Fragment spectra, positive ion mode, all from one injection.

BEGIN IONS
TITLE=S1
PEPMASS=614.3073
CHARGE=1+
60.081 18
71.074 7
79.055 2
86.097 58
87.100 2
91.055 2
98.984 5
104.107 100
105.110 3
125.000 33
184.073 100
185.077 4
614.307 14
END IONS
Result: Best ion formula, uncertain: C30H49NO10P+. Class: Glycerophospholipids. It comes off at 2.6 min.
Annotated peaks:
- m/z 60.081 C3H10N+
- m/z 86.097 C5H12N+
- m/z 98.984 H4O4P+
- m/z 104.107 C5H14NO+
- m/z 125.000 C2H6O4P+
- m/z 614.307 C30H49NO10P+ (precursor)

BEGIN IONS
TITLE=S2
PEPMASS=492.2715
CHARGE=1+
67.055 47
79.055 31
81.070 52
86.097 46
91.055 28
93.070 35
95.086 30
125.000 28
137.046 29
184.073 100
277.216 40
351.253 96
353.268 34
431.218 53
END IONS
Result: Best ion formula, uncertain: C23H43NO8P+. Class: Glycerophospholipids. A better scan would help confirm this. It comes off at 2.7 min.
Annotated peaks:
- m/z 67.055 C5H7+
- m/z 79.055 C6H7+
- m/z 81.070 C6H9+
- m/z 86.097 C5H12N+
- m/z 91.055 C7H7+
- m/z 93.070 C7H9+
- m/z 95.086 C7H11+
- m/z 125.000 C2H6O4P+
- m/z 277.216 C18H29O2+
- m/z 351.253 C21H35O4+
- m/z 353.268 C21H37O4+
- m/z 431.218 C21H36O7P+ (loss of C2H7NO)

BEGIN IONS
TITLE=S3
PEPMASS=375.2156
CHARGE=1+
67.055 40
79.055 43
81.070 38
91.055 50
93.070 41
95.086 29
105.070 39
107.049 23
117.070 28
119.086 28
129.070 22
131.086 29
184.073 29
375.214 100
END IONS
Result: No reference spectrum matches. No formula scored well. Small ions: 131.086 C10H11+, 129.070 C10H9+, 119.086 C9H11+, 117.070 C9H9+, 107.049 C7H7O+, 105.070 C8H9+, 95.086 C7H11+, 93.070 C7H9+, 91.055 C7H7+, 81.070 C6H9+, 79.055 C6H7+, 67.055 C5H7+. Commonly read as 91.055 (benzyl or tropylium), though other structures fit. It comes off at 2.7 min.

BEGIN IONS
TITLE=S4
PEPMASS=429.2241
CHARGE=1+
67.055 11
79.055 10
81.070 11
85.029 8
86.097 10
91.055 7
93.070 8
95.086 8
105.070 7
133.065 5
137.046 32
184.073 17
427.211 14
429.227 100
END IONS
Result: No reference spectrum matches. No formula scored well. Small ions: 105.070 C8H9+, 95.086 C7H11+, 93.070 C7H9+, 91.055 C7H7+, 86.097 C5H12N+, 85.029 C4H5O2+, 81.070 C6H9+, 79.055 C6H7+, 67.055 C5H7+. Commonly read as 91.055 (benzyl or tropylium), though other structures fit. It comes off at 2.6 min.

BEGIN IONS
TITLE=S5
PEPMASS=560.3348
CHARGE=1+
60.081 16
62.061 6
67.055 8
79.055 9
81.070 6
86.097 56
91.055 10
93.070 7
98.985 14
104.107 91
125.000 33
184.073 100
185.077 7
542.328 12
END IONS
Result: C28H51NO8P+; most likely C28H50NO8P as [M+H]+. No structure assigned. Class: Glycerophospholipids. It comes off at 2.7 min.
Annotated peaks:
- m/z 60.081 C3H10N+
- m/z 62.061 C2H8NO+
- m/z 67.055 C5H7+
- m/z 79.055 C6H7+
- m/z 81.070 C6H9+
- m/z 86.097 C5H12N+
- m/z 91.055 C7H7+
- m/z 93.070 C7H9+
- m/z 98.985 H4O4P+
- m/z 104.107 C5H14NO+
- m/z 125.000 C2H6O4P+
- m/z 542.328 C28H49NO7P+ (loss of H2O)

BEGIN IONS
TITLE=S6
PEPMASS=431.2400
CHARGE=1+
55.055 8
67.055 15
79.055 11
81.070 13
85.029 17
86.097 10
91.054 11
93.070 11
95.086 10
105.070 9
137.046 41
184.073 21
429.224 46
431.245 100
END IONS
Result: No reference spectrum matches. No formula scored well. Small ions: 105.070 C8H9+, 95.086 C7H11+, 93.070 C7H9+, 91.054 C7H7+, 86.097 C5H12N+, 85.029 C4H5O2+, 81.070 C6H9+, 79.055 C6H7+, 67.055 C5H7+, 55.055 C4H7+. Commonly read as 91.054 (benzyl or tropylium), though other structures fit. It comes off at 2.6 min.

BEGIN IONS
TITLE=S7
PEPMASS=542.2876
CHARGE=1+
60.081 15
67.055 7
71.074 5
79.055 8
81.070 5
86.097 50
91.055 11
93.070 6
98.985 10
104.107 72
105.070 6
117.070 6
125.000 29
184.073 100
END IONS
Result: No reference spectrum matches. Tentative formulas, best first: C27H45NO8P+ (97% of fragment height). Small ions: 117.070 C9H9+, 105.070 C8H9+, 104.107 C5H14NO+, 93.070 C7H9+, 91.055 C7H7+, 86.097 C5H12N+, 81.070 C6H9+, 79.055 C6H7+, 67.055 C5H7+, 60.081 C3H10N+. Commonly read as 104.107 (choline), though other structures fit. It comes off at 2.6 min.

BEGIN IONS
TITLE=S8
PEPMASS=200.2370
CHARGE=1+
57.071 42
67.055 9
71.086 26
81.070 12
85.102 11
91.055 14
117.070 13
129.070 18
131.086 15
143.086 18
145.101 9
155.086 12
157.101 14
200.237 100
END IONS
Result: Composition C13H30N+; not identified further. It comes off at 2.7 min.

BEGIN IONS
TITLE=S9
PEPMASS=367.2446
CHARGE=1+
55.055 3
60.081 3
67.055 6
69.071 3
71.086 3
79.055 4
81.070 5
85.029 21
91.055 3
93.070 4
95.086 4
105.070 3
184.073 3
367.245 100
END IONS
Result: Best ion formula, uncertain: C19H36NaO5+. It comes off at 2.7 min.
Annotated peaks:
- m/z 55.055 C4H7+
- m/z 67.055 C5H7+
- m/z 69.071 C5H9+
- m/z 71.086 C5H11+
- m/z 79.055 C6H7+
- m/z 81.070 C6H9+
- m/z 85.029 C4H5O2+
- m/z 91.055 C7H7+
- m/z 93.070 C7H9+
- m/z 95.086 C7H11+
- m/z 105.070 C8H9+
- m/z 367.245 C19H36NaO5+ (precursor)

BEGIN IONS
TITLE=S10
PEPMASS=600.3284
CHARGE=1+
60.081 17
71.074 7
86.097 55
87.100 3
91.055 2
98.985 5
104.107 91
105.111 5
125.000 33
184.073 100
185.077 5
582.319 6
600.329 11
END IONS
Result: C30H51NO9P+; most likely C30H50NO9P as [M+H]+. No structure assigned. Class: Glycerophospholipids. It comes off at 2.7 min.
Annotated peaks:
- m/z 60.081 C3H10N+
- m/z 86.097 C5H12N+
- m/z 98.985 H4O4P+
- m/z 104.107 C5H14NO+
- m/z 125.000 C2H6O4P+
- m/z 582.319 C30H49NO8P+ (loss of H2O)
- m/z 600.329 C30H51NO9P+ (precursor)

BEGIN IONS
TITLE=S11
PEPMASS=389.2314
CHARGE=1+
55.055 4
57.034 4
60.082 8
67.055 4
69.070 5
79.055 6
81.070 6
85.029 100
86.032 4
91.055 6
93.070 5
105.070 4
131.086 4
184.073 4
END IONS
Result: Best ion formula, uncertain: C23H33O5+. It comes off at 2.7 min.
Annotated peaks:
- m/z 55.055 C4H7+
- m/z 57.034 C3H5O+
- m/z 67.055 C5H7+
- m/z 69.070 C5H9+
- m/z 79.055 C6H7+
- m/z 81.070 C6H9+
- m/z 85.029 C4H5O2+
- m/z 91.055 C7H7+
- m/z 93.070 C7H9+
- m/z 105.070 C8H9+
- m/z 131.086 C10H11+

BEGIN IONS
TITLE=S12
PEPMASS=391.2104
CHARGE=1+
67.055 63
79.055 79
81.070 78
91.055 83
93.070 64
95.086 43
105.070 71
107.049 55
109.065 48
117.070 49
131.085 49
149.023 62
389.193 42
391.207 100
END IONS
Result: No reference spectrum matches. Tentative formulas, best first: C22H31O6+ (95% of fragment height). Assuming C22H31O6+: peaks explained: 149.023 C8H5O3+, 131.085 C10H11+, 117.070 C9H9+, 109.065 C7H9O+, 107.049 C7H7O+, 105.070 C8H9+, 95.086 C7H11+, 93.070 C7H9+, 91.055 C7H7+, 81.070 C6H9+, 79.055 C6H7+, 67.055 C5H7+. It comes off at 2.6 min.

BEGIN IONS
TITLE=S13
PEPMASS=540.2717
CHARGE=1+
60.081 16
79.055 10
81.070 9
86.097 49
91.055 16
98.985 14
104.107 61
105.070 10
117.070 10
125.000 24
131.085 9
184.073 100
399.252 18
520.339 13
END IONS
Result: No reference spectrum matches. Tentative formulas, best first: C27H43NO8P+ (92% of fragment height). The first would be C27H42NO8P as [M+H]+. Assuming C27H43NO8P+: peaks explained: 131.085 C10H11+, 125.000 C2H6O4P+, 117.070 C9H9+, 105.070 C8H9+, 104.107 C5H14NO+, 98.985 H4O4P+, 91.055 C7H7+, 86.097 C5H12N+, 81.070 C6H9+, 79.055 C6H7+, 60.081 C3H10N+. It comes off at 2.6 min.

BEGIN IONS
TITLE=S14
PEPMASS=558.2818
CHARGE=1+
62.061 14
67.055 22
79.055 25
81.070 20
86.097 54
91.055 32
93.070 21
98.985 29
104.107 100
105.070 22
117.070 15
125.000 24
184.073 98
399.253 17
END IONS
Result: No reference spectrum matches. No formula scored well. Small ions: 117.070 C9H9+, 105.070 C8H9+, 104.107 C5H14NO+, 93.070 C7H9+, 91.055 C7H7+, 86.097 C5H12N+, 81.070 C6H9+, 79.055 C6H7+, 67.055 C5H7+, 62.061 C2H8NO+. Commonly read as 104.107 (choline), 91.055 (benzyl or tropylium), though other structures fit. It comes off at 2.6 min.

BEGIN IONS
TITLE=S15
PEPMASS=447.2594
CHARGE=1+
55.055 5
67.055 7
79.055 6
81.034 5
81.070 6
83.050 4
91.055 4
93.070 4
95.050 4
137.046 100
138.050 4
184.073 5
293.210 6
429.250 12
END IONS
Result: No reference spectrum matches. Tentative formulas, best first: C23H35N4O5+ (93% of fragment height); C23H43O4S2+ (97% of fragment height). The first would be C23H34N4O5 as [M+H]+. Assuming C23H35N4O5+: peaks explained: 429.250 C23H33N4O4+, 93.070 C7H9+, 91.055 C7H7+, 83.050 C5H7O+, 81.070 C6H9+, 81.034 C5H5O+, 79.055 C6H7+, 67.055 C5H7+, 55.055 C4H7+. Neutral losses: H2O to 429.250. It comes off at 2.6 min.

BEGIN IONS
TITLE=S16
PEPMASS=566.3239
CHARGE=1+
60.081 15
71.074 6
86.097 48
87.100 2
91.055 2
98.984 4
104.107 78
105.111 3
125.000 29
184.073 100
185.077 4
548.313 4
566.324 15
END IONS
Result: Tentatively the lipid PC 22:5 (C30H50NO8P, [M+H-H2O]+). It comes off at 2.6 min.
Annotated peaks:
- m/z 60.081 C3H10N+
- m/z 86.097 C5H12N+
- m/z 104.107 C5H14NO+
- m/z 125.000 C2H6O4P+
- m/z 566.324 C30H49NO7P+ (precursor)

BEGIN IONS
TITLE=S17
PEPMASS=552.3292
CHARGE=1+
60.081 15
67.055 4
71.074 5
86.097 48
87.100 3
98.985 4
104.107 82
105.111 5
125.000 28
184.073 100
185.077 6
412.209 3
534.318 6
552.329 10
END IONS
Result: Tentatively the lipid LPC 18:2;O2 (C26H50NO9P, [M+H]+). It comes off at 2.7 min.
Annotated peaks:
- m/z 60.081 C3H10N+
- m/z 86.097 C5H12N+
- m/z 98.985 H4O4P+
- m/z 104.107 C5H14NO+
- m/z 125.000 C2H6O4P+
- m/z 534.318 C26H49NO8P+ (loss of H2O)
- m/z 552.329 C26H51NO9P+ (precursor)

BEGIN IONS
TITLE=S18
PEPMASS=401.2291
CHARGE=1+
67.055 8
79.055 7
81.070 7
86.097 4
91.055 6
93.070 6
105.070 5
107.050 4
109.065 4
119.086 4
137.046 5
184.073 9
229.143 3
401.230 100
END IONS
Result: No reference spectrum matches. No formula scored well. Small ions: 119.086 C9H11+, 109.065 C7H9O+, 107.050 C7H7O+, 105.070 C8H9+, 93.070 C7H9+, 91.055 C7H7+, 86.097 C5H12N+, 81.070 C6H9+, 79.055 C6H7+, 67.055 C5H7+. Commonly read as 91.055 (benzyl or tropylium), though other structures fit. It comes off at 2.6 min.

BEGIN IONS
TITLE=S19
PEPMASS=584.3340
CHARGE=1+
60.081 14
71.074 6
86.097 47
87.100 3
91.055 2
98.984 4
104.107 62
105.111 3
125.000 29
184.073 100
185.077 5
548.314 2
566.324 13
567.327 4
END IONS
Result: Tentatively the lipid LPC 22:6;O (C30H50NO8P, [M+H]+). It comes off at 2.6 min.
Annotated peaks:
- m/z 60.081 C3H10N+
- m/z 86.097 C5H12N+
- m/z 104.107 C5H14NO+
- m/z 125.000 C2H6O4P+
- m/z 566.324 C30H49NO7P+ (loss of H2O)

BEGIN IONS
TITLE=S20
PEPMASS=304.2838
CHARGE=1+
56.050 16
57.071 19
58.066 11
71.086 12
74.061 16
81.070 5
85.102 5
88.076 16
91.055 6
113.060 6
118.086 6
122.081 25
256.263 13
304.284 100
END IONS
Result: C17H38NO3+; most likely C17H37NO3 as [M+H]+. No structure assigned. It comes off at 2.7 min.
Possible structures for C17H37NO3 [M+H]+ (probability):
- 0.53 N,N-bis(2-hydroxyethyl)tridecan-1-amine oxide, CCCCCCCCCCCCC[N+]([O-])(CCO)CCO
- 0.47 something else
Annotated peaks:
- m/z 56.050 C3H6N+
- m/z 57.071 C4H9+
- m/z 58.066 C3H8N+
- m/z 71.086 C5H11+
- m/z 74.061 C3H8NO+
- m/z 81.070 C6H9+
- m/z 85.102 C6H13+
- m/z 88.076 C4H10NO+
- m/z 91.055 C7H7+
- m/z 113.060 C6H9O2+
- m/z 118.086 C5H12NO2+
- m/z 122.081 C4H12NO3+
- m/z 256.263 C16H34NO+ (loss of CH4O2)
- m/z 304.284 C17H38NO3+ (precursor)

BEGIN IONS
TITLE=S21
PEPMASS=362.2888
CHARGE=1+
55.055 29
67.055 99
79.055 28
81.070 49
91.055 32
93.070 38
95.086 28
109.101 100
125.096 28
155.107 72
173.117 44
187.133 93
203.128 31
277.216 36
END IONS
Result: C19H40NO5+; most likely C19H36O5 as [M+NH4]+. No structure assigned. Class: Fatty Acyls. It comes off at 2.7 min.
Annotated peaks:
- m/z 55.055 C4H7+
- m/z 67.055 C5H7+
- m/z 79.055 C6H7+
- m/z 81.070 C6H9+
- m/z 91.055 C7H7+
- m/z 93.070 C7H9+
- m/z 95.086 C7H11+
- m/z 109.101 C8H13+
- m/z 125.096 C8H13O+
- m/z 155.107 C9H15O2+
- m/z 173.117 C9H17O3+
- m/z 187.133 C10H19O3+
- m/z 203.128 C10H19O4+
- m/z 277.216 C18H29O2+ (loss of CH11NO3)

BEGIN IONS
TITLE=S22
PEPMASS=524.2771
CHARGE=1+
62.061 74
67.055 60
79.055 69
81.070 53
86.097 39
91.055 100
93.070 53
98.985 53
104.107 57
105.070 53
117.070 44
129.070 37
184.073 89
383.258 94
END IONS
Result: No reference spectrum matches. Tentative formulas, best first: C27H43NO7P+ (100% of fragment height). The first would be C27H42NO7P as [M+H]+. Assuming C27H43NO7P+: peaks explained: 129.070 C10H9+, 117.070 C9H9+, 105.070 C8H9+, 104.107 C5H14NO+, 98.985 H4O4P+, 93.070 C7H9+, 91.055 C7H7+, 86.097 C5H12N+, 81.070 C6H9+, 79.055 C6H7+, 67.055 C5H7+, 62.061 C2H8NO+. It comes off at 2.6 min.

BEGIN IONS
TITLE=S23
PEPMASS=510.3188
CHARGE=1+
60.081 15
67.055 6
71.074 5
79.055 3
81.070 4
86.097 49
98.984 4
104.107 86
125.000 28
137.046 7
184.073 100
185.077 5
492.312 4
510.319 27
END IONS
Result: Tentatively the lipid LPC 16:1;O (C24H48NO8P, [M+H]+). It comes off at 2.6 min.
Annotated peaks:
- m/z 60.081 C3H10N+
- m/z 67.055 C5H7+
- m/z 81.070 C6H9+
- m/z 86.097 C5H12N+
- m/z 98.984 H4O4P+
- m/z 104.107 C5H14NO+
- m/z 125.000 C2H6O4P+
- m/z 137.046 C4H9O5+
- m/z 510.319 C24H49NO8P+ (precursor)

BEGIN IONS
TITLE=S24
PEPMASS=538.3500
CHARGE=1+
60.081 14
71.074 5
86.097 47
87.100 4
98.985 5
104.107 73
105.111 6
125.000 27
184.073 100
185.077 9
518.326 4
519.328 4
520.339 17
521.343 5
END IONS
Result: Probably LPC 18:1;O, C26H52NO8P, as [M+H]+. It comes off at 2.7 min.
Annotated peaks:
- m/z 60.081 C3H10N+
- m/z 86.097 C5H12N+
- m/z 98.985 H4O4P+
- m/z 104.107 C5H14NO+
- m/z 125.000 C2H6O4P+
- m/z 520.339 C26H51NO7P+ (loss of H2O)

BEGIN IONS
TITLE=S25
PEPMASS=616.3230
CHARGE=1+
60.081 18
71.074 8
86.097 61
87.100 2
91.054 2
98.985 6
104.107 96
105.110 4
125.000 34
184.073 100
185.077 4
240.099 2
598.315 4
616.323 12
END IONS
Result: Tentatively the lipid LPC 22:6;O3 (C30H50NO10P, [M+H]+). It comes off at 2.6 min.
Annotated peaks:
- m/z 60.081 C3H10N+
- m/z 86.097 C5H12N+
- m/z 98.985 H4O4P+
- m/z 104.107 C5H14NO+
- m/z 125.000 C2H6O4P+
- m/z 616.323 C30H51NO10P+ (precursor)

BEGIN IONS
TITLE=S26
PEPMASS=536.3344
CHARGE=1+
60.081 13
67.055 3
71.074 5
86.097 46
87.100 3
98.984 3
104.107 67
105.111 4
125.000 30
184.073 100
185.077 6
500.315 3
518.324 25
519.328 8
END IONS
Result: C26H51NO8P+; most likely C26H50NO8P as [M+H]+. No structure assigned. Class: Glycerophospholipids. It comes off at 2.6 min.
Annotated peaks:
- m/z 60.081 C3H10N+
- m/z 86.097 C5H12N+
- m/z 104.107 C5H14NO+
- m/z 125.000 C2H6O4P+
- m/z 518.324 C26H49NO7P+ (loss of H2O)

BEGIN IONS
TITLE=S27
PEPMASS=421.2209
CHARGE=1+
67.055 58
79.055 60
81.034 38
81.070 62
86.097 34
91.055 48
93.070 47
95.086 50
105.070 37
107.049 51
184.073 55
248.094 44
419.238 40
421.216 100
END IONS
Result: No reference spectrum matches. No formula scored well. Small ions: 107.049 C7H7O+, 105.070 C8H9+, 95.086 C7H11+, 93.070 C7H9+, 91.055 C7H7+, 86.097 C5H12N+, 81.070 C6H9+, 81.034 C5H5O+, 79.055 C6H7+, 67.055 C5H7+. Commonly read as 91.055 (benzyl or tropylium), though other structures fit. It comes off at 2.6 min.

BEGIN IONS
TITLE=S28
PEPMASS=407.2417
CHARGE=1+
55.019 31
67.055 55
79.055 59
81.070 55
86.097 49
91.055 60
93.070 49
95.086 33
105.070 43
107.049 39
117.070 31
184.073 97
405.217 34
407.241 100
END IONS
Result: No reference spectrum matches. No formula scored well. Small ions: 117.070 C9H9+, 107.049 C7H7O+, 105.070 C8H9+, 95.086 C7H11+, 93.070 C7H9+, 91.055 C7H7+, 86.097 C5H12N+, 81.070 C6H9+, 79.055 C6H7+, 67.055 C5H7+, 55.019 C3H3O+. Commonly read as 91.055 (benzyl or tropylium), though other structures fit. It comes off at 2.7 min.

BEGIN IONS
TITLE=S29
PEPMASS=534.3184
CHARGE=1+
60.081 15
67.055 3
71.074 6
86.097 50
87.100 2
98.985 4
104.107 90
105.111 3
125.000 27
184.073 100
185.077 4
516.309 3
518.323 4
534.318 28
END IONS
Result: Probably PC 18:2, C26H48NO8P, as [M+H]+. It comes off at 2.7 min.
Annotated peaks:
- m/z 60.081 C3H10N+
- m/z 86.097 C5H12N+
- m/z 104.107 C5H14NO+
- m/z 125.000 C2H6O4P+
- m/z 534.318 C26H49NO8P+ (precursor)

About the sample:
Organism: Mus musculus
MS platform: Q Exactive
This injection: material: heart slices; latitude and longitude as deposited: 35.19 N, 97.44 W; extract: methanol-water (1:1); method: C8 column, positive mode, Q Exactive
Project: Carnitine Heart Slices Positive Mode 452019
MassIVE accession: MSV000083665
